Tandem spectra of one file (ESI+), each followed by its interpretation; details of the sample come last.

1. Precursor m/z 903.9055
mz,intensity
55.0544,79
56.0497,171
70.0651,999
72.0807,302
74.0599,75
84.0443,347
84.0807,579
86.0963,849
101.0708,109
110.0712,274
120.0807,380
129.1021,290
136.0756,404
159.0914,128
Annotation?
Fragments with one fitting formula: 159.0914 C10H11N2+, 110.0712 C5H8N3+, 101.0708 C4H9N2O+, 86.0963 C5H12N+, 84.0807 C5H10N+, 84.0443 C4H6NO+, 74.0599 C3H8NO+, 72.0807 C4H10N+, 70.0651 C4H8N+, 56.0497 C3H6N+, 55.0544 C4H7+. Commonly read as 110.0712 (histidine immonium), 86.0963 (leucine or isoleucine immonium), 84.0807 (lysine or pipecolate immonium), though other structures fit. tR 5.5 min.

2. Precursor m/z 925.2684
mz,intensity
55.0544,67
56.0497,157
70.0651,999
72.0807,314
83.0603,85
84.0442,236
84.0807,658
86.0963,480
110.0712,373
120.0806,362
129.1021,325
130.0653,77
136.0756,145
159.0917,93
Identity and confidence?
Fragments with one fitting formula: 159.0917 C10H11N2+, 130.0653 C9H8N+, 110.0712 C5H8N3+, 86.0963 C5H12N+, 84.0807 C5H10N+, 84.0442 C4H6NO+, 83.0603 C4H7N2+, 72.0807 C4H10N+, 70.0651 C4H8N+, 56.0497 C3H6N+, 55.0544 C4H7+. Commonly read as 110.0712 (histidine immonium), 86.0963 (leucine or isoleucine immonium), 84.0807 (lysine or pipecolate immonium), though other structures fit. tR 5.5 min.

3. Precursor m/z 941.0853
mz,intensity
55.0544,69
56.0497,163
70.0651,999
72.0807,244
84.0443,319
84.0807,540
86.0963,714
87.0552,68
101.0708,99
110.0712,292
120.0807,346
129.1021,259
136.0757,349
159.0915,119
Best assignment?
Fragments with one fitting formula: 159.0915 C10H11N2+, 110.0712 C5H8N3+, 101.0708 C4H9N2O+, 87.0552 C3H7N2O+, 86.0963 C5H12N+, 84.0807 C5H10N+, 84.0443 C4H6NO+, 72.0807 C4H10N+, 70.0651 C4H8N+, 56.0497 C3H6N+, 55.0544 C4H7+. Commonly read as 110.0712 (histidine immonium), 86.0963 (leucine or isoleucine immonium), 84.0807 (lysine or pipecolate immonium), though other structures fit. tR 5.5 min.

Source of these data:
Sample origin: Mus musculus
Acquired on: Q Exactive
Extract: 70% methanol
Material: liver
Study: BAAT knockout mouse metabolome
Repository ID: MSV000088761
